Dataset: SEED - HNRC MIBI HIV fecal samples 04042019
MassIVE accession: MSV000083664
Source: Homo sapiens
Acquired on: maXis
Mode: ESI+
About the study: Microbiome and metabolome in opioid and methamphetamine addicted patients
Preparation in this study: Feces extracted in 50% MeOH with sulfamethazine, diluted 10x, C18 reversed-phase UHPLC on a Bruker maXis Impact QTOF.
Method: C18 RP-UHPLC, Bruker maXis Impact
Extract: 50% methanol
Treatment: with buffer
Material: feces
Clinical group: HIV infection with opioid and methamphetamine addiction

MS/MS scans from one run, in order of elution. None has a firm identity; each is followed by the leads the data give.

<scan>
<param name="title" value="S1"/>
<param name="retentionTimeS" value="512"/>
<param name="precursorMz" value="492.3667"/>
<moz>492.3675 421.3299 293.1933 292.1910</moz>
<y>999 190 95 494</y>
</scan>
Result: C27H51NNaO5+; most likely C27H51NO5 as [M+Na]+. No structure assigned. Class: Carboxylic acids and derivatives.
Assigned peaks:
492.3675: C27H51NNaO5+ (precursor)
421.3299: C24H46NaO4+ (C3H5NO lost)
292.1910: C15H27NNaO3+

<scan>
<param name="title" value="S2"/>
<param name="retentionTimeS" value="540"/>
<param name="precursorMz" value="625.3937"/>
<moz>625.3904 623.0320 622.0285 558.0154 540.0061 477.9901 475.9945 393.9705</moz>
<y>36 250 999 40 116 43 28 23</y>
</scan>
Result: Tentative composition C32H58NaO10+. Another ion of the same compound would help confirm this. Some main peaks are unassigned, so the spectrum may be mixed.

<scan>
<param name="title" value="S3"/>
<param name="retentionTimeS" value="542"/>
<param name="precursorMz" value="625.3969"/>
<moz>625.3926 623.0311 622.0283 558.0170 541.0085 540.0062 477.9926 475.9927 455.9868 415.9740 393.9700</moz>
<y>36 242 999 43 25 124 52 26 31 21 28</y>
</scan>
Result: Tentative composition C32H58NaO10+. Another ion of the same compound would help confirm this. Some main peaks are unassigned, so the spectrum may be mixed.

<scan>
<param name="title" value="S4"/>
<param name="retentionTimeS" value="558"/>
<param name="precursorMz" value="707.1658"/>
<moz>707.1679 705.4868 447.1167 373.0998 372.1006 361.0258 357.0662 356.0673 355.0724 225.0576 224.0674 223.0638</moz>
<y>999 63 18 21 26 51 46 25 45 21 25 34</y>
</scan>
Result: Reads as siloxane background ion. A better scan would help confirm this.

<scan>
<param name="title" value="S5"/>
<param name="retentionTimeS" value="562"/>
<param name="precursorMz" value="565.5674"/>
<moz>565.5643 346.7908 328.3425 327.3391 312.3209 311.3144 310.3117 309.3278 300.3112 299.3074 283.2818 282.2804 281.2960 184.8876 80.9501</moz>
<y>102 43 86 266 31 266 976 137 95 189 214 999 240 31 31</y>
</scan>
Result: [M+H]+ of C36H72N2O2; probably N-[2-(hexadecanoylamino)ethyl]octadecanamide, CCCCCCCCCCCCCCCCCC(=O)NCCNC(=O)CCCCCCCCCCCCCCC or a near isomer. Class: Fatty Acyls.
Assigned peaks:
327.3391: C20H43N2O+
310.3117: C20H40NO+
309.3278: C20H41N2+
299.3074: C18H39N2O+
282.2804: C18H36NO+
281.2960: C18H37N2+
Candidates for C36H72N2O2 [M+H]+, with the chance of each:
N-[2-(hexadecanoylamino)ethyl]octadecanamide, CCCCCCCCCCCCCCCCCC(=O)NCCNC(=O)CCCCCCCCCCCCCCC, p=73%
not listed, p=27%

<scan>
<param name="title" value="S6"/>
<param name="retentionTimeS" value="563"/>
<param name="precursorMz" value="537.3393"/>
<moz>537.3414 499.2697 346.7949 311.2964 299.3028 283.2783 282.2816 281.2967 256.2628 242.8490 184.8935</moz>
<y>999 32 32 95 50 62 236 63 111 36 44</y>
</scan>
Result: Tentative composition C28H50NaO8+. Another ion of the same compound would help confirm this.

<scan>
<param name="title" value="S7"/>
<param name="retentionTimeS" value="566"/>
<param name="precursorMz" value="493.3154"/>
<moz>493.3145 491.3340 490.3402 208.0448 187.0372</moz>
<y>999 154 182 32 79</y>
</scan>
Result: The ion is C26H46NaO7+. Another ion of the same compound would help confirm this.

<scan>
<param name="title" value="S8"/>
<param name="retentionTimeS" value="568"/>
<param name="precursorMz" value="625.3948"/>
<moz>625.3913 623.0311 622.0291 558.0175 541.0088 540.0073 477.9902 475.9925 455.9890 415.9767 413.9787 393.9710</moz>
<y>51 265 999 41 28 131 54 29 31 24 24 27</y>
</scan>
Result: Tentative composition C32H58NaO10+. Another ion of the same compound would help confirm this. Some main peaks are unassigned, so the spectrum may be mixed.

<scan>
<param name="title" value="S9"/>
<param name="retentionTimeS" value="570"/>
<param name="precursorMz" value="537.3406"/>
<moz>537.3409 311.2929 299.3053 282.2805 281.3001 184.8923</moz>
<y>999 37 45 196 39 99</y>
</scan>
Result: The ion is C28H50NaO8+. Another ion of the same compound would help confirm this.

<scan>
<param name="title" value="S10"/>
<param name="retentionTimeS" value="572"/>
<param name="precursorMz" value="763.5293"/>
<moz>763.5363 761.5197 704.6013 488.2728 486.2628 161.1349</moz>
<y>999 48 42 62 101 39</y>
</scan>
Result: Tentative composition C42H76NaO10+. Another ion of the same compound would help confirm this.

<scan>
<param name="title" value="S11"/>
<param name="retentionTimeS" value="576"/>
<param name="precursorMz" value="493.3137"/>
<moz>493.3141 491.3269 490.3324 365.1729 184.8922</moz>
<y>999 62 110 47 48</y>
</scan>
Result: Tentative composition C26H46NaO7+. Another ion of the same compound would help confirm this.

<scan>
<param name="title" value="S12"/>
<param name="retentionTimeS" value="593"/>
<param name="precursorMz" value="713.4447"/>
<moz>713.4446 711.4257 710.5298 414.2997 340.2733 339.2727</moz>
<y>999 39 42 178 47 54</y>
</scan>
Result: C36H66NaO12+; most likely C36H66O12 as [M+Na]+. No structure assigned. Another ion of the same compound would help confirm this.
Assigned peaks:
713.4446: C36H66NaO12+ (precursor)
339.2727: C24H35O+

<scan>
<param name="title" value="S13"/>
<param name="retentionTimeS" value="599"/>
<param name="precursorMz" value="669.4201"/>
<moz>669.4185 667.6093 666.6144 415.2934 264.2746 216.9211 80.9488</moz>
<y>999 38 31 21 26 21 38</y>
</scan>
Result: The ion is C34H62NaO11+. Another ion of the same compound would help confirm this.

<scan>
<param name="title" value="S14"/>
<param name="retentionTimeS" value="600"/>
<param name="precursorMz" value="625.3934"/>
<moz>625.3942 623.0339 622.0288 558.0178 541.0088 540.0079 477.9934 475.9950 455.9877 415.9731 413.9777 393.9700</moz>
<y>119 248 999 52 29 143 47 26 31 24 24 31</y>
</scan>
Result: Tentative composition C32H58NaO10+. Another ion of the same compound would help confirm this. Some main peaks are unassigned, so the spectrum may be mixed.

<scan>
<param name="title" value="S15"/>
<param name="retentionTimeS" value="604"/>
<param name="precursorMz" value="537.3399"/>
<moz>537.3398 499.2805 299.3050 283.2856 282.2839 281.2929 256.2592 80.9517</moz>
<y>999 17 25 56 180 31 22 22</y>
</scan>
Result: Tentative composition C28H50NaO8+. Another ion of the same compound would help confirm this.
